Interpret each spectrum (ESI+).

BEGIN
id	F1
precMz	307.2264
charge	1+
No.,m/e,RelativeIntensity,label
1,83.086,455,C6H11+
2,93.070,905,C7H9+
3,107.086,712,C8H11+
4,109.101,550,C8H13+
5,127.112,999,C8H15O+
6,135.080,839,C9H11O+
7,147.117,890,C11H15+
8,153.091,899,C9H13O2+
9,207.138,548,C13H19O2+
10,289.221,759,
END
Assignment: C19H31O3+; most likely C19H30O3 as [M+H]+. No structure assigned. Estimated probability 0.80. Observed at 280 s.

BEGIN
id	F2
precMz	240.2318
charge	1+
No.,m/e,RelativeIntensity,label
1,81.070,94,C6H9+
2,83.086,43,C6H11+
3,85.065,34,C5H9O+
4,95.086,110,C7H11+
5,97.102,31,C7H13+
6,109.102,59,C8H13+
7,121.101,32,C9H13+
8,183.175,41,C12H23O+ loss of C3H7N
9,200.237,145,
10,240.232,999,C15H30NO+ (precursor)
END
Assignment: The ion is C15H30NO+. A better scan would help confirm this. Estimated probability 0.97. Observed at 280 s.

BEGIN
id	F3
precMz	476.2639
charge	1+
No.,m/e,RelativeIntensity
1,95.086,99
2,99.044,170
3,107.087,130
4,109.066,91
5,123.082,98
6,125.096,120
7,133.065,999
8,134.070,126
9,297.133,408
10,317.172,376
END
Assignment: Fragments with one fitting formula: 125.096 C8H13O+, 99.044 C5H7O2+, 95.086 C7H11+. No confident formula. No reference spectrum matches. Observed at 280 s.

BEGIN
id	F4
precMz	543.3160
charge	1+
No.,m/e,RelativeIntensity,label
1,83.086,476,C6H11+
2,97.102,487,C7H13+
3,99.045,354,C5H7O2+
4,107.087,466,
5,111.082,394,
6,125.096,999,C8H13O+
7,175.099,376,
8,189.112,669,C9H17O4+
9,213.115,357,
10,227.128,568,C12H19O4+
END
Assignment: Ion formula probably C28H47O10+. Estimated probability 0.88. Observed at 280 s.

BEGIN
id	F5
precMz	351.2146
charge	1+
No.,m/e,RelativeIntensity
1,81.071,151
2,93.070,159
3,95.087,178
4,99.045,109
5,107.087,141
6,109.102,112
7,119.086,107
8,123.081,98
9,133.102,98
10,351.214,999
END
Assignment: Ion formula probably C18H32NaO5+. Observed at 281 s.

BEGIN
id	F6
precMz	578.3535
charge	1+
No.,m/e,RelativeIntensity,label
1,83.086,382,C6H11+
2,97.102,448,C7H13+
3,125.096,798,C8H13O+
4,175.097,463,C8H15O4+
5,189.112,819,C9H17O4+
6,213.112,432,C11H17O4+
7,227.128,999,C12H19O4+
8,245.138,432,C12H21O5+
9,373.222,537,C19H33O7+
10,525.305,477,C28H45O9+ loss of 2 H2O + NH3
END
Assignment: Ion formula probably C28H52NO11+. Observed at 281 s.

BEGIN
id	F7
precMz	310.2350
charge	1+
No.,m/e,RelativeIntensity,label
1,93.070,89,C7H9+
2,95.087,133,
3,99.044,99,C5H7O2+
4,109.102,94,C8H13+
5,110.059,101,C6H8NO+
6,137.096,76,C9H13O+
7,155.107,129,C9H15O2+
8,275.200,112,
9,293.210,148,
10,310.235,999,C16H33NNaO3+ (precursor)
END
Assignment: The ion is C16H33NNaO3+. Another ion of the same compound would help confirm this. Estimated probability 0.97. Observed at 281 s.

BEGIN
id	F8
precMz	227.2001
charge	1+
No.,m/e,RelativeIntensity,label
1,81.070,121,C6H9+
2,83.086,104,C6H11+
3,90.977,96,
4,95.086,174,C7H11+
5,97.103,101,
6,109.101,354,C8H13+
7,125.096,97,C8H13O+
8,151.112,97,
9,209.157,100,
10,227.200,999,C14H27O2+ (precursor)
END
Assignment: C14H27O2+; most likely C14H26O2 as [M+H]+. No structure assigned. Estimated probability 0.77. Observed at 281 s.

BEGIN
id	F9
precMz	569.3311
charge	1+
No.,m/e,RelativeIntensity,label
1,97.102,76,C7H13+
2,107.086,53,C8H11+
3,125.096,113,C8H13O+
4,183.100,61,C8H16NaO3+
5,189.112,48,C9H17O4+
6,211.094,57,C9H16NaO4+
7,227.127,68,C12H19O4+
8,381.224,130,C19H34NaO6+
9,409.219,181,C20H34NaO7+
10,569.329,999,C28H50NaO10+ (precursor)
END
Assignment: Ion formula probably C28H50NaO10+. Observed at 282 s.

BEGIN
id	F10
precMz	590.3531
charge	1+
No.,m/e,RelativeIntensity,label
1,97.102,519,C7H13+
2,123.081,788,C8H11O+
3,125.096,867,C8H13O+
4,189.112,999,C9H17O4+
5,227.127,986,C12H19O4+
6,245.138,343,C12H21O5+
7,369.227,499,C20H33O6+
8,385.222,385,C20H33O7+
9,413.216,604,C21H33O8+
10,555.315,602,
END
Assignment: Ion formula probably C29H52NO11+. Estimated probability 0.67. Observed at 282 s.

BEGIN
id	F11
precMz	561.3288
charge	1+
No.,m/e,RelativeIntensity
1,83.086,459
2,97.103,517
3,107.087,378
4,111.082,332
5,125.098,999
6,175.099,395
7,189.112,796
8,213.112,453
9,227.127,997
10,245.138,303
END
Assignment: The ion is C28H49O11+. Observed at 283 s.

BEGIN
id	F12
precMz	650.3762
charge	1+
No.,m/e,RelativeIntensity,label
1,97.102,327,C7H13+
2,109.103,202,
3,125.096,559,C8H13O+
4,173.117,224,C9H17O3+
5,189.112,637,C9H17O4+
6,227.128,999,C12H19O4+
7,399.238,240,C21H35O7+
8,415.232,279,C21H35O8+
9,427.232,272,C22H35O8+
10,445.242,382,C22H37O9+
END
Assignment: Ion formula probably C31H56NO13+. Observed at 283 s.

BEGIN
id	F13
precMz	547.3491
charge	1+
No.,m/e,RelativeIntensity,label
1,97.102,633,C7H13+
2,107.086,223,C8H11+
3,125.096,999,C8H13O+
4,143.107,228,C8H15O2+
5,189.112,872,C9H17O4+
6,227.128,260,C12H19O4+
7,245.138,228,C12H21O5+
8,359.242,253,C19H35O6+
9,369.227,295,C20H33O6+
10,387.237,613,C20H35O7+
END
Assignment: C28H51O10+; most likely C28H50O10 as [M+H]+. No structure assigned. Estimated probability 0.85. Observed at 283 s.

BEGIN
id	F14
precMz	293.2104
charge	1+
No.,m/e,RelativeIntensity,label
1,81.070,567,C6H9+
2,93.070,576,C7H9+
3,95.086,622,C7H11+
4,99.081,651,C6H11O+
5,107.086,687,C8H11+
6,109.101,512,C8H13+
7,125.096,551,C8H13O+
8,151.112,924,C10H15O+
9,277.221,695,
10,293.210,999,C18H29O3+ (precursor)
END
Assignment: C18H29O3+; most likely C18H28O3 as [M+H]+. No structure assigned. Estimated probability 0.82. Observed at 283 s.

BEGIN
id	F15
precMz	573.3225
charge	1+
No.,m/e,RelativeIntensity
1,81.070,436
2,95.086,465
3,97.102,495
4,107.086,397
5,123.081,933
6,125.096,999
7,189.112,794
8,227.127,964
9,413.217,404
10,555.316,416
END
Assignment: Fragments with one fitting formula: 125.096 C8H13O+, 123.081 C8H11O+, 107.086 C8H11+, 97.102 C7H13+, 95.086 C7H11+, 81.070 C6H9+. No confident formula. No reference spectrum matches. Observed at 283 s.

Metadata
Listed for the study as a whole: Homo sapiens, environmental samples
Mass spectrometer: Orbitrap (Q-Exactive)
Preparation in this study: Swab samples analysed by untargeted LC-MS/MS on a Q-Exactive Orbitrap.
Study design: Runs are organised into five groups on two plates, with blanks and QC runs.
Material: swab
Accession: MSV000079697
